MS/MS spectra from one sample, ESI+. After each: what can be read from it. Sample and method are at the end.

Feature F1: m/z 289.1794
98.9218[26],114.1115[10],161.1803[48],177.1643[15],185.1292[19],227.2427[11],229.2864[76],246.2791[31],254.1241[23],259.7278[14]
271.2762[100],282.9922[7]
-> Tentative composition C18H25O3+. A better scan would help confirm this. Much of the strong signal is not assigned to this ion. Retention time: 2916 s.

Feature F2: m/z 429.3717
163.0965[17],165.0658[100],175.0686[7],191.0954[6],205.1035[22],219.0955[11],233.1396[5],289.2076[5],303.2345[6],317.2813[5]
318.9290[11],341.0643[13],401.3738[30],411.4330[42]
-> The ion is C29H49O2+. A better scan would help confirm this. Much of the strong signal is not assigned to this ion. Retention time: 2922 s.

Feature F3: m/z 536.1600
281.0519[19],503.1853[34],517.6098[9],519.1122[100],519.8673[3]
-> Reads as siloxane background ion. A better scan would help confirm this. Confidence 0.93. Retention time: 2928 s.

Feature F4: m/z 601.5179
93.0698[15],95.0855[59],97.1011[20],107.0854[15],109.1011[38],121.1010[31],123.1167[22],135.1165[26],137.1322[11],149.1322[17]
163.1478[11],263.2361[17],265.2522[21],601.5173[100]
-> Ion C39H69O4+, likely [M+H-H2O]+ of C39H70O5; structure open. Confidence 0.84. Retention time: 2929 s.

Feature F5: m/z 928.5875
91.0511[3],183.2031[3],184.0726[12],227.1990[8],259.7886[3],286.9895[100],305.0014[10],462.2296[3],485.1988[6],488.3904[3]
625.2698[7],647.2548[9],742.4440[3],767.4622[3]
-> A weak lead: PI 40:6, C49H83O13P, [M+NH4]+. A better scan would help confirm this. Confidence 0.69. Retention time: 2931 s.

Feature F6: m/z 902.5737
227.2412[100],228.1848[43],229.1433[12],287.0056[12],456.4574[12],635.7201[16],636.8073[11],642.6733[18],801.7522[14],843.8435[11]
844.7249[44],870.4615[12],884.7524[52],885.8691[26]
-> Tentative composition C47H85NO13P+. Much of the strong signal is not assigned to this ion. Retention time: 2947 s.

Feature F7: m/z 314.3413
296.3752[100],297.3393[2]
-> Tentative composition C20H44NO+. A better scan would help confirm this. Retention time: 2951 s.

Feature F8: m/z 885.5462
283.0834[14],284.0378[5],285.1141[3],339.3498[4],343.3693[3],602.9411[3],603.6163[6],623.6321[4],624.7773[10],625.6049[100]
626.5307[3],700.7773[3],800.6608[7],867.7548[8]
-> Tentative composition C47H82O13P+. This ion alone may not settle the call. Much of the strong signal is not assigned to this ion. Retention time: 2952 s.

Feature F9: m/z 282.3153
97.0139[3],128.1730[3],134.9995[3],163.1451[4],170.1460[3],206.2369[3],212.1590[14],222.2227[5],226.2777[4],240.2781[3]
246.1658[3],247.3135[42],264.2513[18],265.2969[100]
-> Tentative composition C19H40N+. A better scan would help confirm this. Retention time: 2954 s.

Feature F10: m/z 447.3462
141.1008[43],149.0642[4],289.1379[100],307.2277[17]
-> Tentative composition C28H47O4+. Much of the strong signal is not assigned to this ion. Retention time: 2955 s.

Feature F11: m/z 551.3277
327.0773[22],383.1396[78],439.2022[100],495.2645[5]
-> Tentatively bis(2,4-ditert-butylphenyl) phenyl phosphate, CC(C)(C)c1ccc(OP(=O)(Oc2ccccc2)Oc2ccc(C(C)(C)C)cc2C(C)(C)C)c(C(C)(C)C)c1 or a related isomer (C34H47O4P, [M+H]+). Confidence 0.52. Retention time: 2957 s.
Structure candidates for C34H47O4P [M+H]+, most likely first: bis(2,4-ditert-butylphenyl) phenyl phosphate, CC(C)(C)c1ccc(OP(=O)(Oc2ccccc2)Oc2ccc(C(C)(C)C)cc2C(C)(C)C)c(C(C)(C)C)c1: 33%; not listed: 67%

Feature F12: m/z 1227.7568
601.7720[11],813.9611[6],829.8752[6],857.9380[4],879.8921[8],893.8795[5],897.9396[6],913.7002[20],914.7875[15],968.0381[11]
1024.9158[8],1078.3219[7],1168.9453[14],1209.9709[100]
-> Tentative composition C60H111N2O23+. This ion alone may not settle the call. Much of the strong signal is not assigned to this ion. Retention time: 2969 s.

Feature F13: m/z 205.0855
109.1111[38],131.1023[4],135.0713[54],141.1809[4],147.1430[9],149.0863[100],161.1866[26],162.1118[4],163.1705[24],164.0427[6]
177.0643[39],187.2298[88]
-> The ion is C12H13O3+. A better scan would help confirm this. Much of the strong signal is not assigned to this ion. Retention time: 2979 s.

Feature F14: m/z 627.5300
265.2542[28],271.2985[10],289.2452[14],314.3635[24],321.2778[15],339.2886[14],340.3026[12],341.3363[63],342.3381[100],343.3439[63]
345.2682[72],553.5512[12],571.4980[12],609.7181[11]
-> The ion is C41H71O4+. A better scan would help confirm this. Much of the strong signal is not assigned to this ion. Retention time: 2987 s.

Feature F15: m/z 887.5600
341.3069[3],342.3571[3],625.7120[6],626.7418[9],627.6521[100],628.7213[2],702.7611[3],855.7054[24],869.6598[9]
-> The ion is C47H84O13P+. A better scan would help confirm this. Much of the strong signal is not assigned to this ion. Retention time: 2993 s.

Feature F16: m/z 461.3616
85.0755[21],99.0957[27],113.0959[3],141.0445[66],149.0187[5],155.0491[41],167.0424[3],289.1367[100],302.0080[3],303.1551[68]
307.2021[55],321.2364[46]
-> Tentative composition C29H49O4+. A better scan would help confirm this. Much of the strong signal is not assigned to this ion. Retention time: 3009 s.

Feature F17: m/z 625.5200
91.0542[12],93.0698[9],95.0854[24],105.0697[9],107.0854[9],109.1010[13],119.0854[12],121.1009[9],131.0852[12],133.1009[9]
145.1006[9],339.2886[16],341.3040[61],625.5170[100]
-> Ion C41H69O4+, likely [M+H-H2O]+ of C41H70O5; structure open. A better scan would help confirm this. Confidence 0.82. Retention time: 3010 s.

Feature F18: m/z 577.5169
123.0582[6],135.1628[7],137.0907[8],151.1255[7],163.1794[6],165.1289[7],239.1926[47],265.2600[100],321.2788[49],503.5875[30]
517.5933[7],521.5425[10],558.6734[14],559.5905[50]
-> Tentative composition C37H69O4+. Retention time: 3024 s.

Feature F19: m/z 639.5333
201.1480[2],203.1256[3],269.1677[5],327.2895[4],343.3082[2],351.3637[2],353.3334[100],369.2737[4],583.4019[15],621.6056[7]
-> The ion is C42H71O4+. A better scan would help confirm this. Much of the strong signal is not assigned to this ion. Retention time: 3038 s.

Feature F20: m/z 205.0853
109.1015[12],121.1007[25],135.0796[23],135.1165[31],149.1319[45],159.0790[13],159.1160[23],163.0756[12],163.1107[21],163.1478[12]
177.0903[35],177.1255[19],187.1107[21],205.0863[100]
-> The ion is C12H13O3+. A better scan would help confirm this. Retention time: 3042 s.

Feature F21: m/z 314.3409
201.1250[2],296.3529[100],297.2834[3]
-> Tentative composition C20H44NO+. A better scan would help confirm this. Much of the strong signal is not assigned to this ion. Retention time: 3044 s.

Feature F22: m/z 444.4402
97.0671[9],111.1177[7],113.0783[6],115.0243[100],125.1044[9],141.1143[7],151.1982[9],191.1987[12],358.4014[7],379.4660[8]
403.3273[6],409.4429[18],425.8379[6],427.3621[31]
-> Tentative composition C27H58NO3+. A better scan would help confirm this. Retention time: 3047 s.

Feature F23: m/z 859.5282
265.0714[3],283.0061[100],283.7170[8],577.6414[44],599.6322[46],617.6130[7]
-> Ion C43H81NaO13P+, likely [M+Na]+ of C43H81O13P; structure open. A better scan would help confirm this. Confidence 0.70. Retention time: 3050 s.

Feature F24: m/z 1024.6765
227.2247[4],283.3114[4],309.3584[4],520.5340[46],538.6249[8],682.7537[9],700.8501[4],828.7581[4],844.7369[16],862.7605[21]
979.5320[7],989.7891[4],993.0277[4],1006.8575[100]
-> Tentative composition C52H98NO18+. This ion alone may not settle the call. Much of the strong signal is not assigned to this ion. Retention time: 3055 s.

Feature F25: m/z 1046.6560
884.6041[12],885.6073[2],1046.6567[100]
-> Tentatively iGb3Cer d18:1/16:0, CCCCCCCCCCCCCC=CC(O)C(COC1OC(CO)C(OC2OC(CO)C(O)C(OC3OC(CO)C(O)C(O)C3O)C2O)C(O)C1O)NC(=O)CCCCCCCCCCCCCCC or a related isomer (C52H97NO18, [M+Na]+). Confidence 0.51. Retention time: 3059 s.
Structure candidates for C52H97NO18 [M+Na]+, most likely first: CCCCCCCCCCCCCC=CC(O)C(COC1OC(CO)C(OC2OC(CO)C(OC3OC(CO)C(O)C(O)C3O)C(O)C2O)C(O)C1O)NC(=O)CCCCCCCCCCCCCCC: 11%; iGb3Cer d18:1/16:0, CCCCCCCCCCCCCC=CC(O)C(COC1OC(CO)C(OC2OC(CO)C(O)C(OC3OC(CO)C(O)C(O)C3O)C2O)C(O)C1O)NC(=O)CCCCCCCCCCCCCCC: 7%; not listed: 82%

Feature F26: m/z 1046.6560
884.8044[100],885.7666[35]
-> Tentative composition C52H97NNaO18+. A better scan would help confirm this. Retention time: 3060 s.

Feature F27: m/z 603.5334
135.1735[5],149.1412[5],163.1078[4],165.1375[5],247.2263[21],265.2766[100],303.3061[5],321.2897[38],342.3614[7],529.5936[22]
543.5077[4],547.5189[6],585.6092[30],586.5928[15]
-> Tentative composition C39H71O4+. A better scan would help confirm this. Retention time: 3069 s.

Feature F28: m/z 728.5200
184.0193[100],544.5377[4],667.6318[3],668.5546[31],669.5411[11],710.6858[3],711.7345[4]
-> Tentative composition C38H76NNaO8P+. A better scan would help confirm this. Retention time: 3070 s.

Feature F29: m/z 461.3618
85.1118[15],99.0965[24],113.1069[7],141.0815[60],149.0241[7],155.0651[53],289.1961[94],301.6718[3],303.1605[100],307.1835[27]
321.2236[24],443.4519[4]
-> The ion is C29H49O4+. A better scan would help confirm this. Much of the strong signal is not assigned to this ion. Retention time: 3072 s.

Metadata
Species: Homo sapiens
Instrument: LTQ Orbitrap Velos
Study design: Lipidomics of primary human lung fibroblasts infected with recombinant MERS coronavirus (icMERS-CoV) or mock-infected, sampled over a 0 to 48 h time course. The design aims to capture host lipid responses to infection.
This injection: time: 48 h; material: primary lung fibroblasts; method: lipidomics LC-MS/MS, HSST3 column, positive mode; treatment: icMERS-CoV infection
Data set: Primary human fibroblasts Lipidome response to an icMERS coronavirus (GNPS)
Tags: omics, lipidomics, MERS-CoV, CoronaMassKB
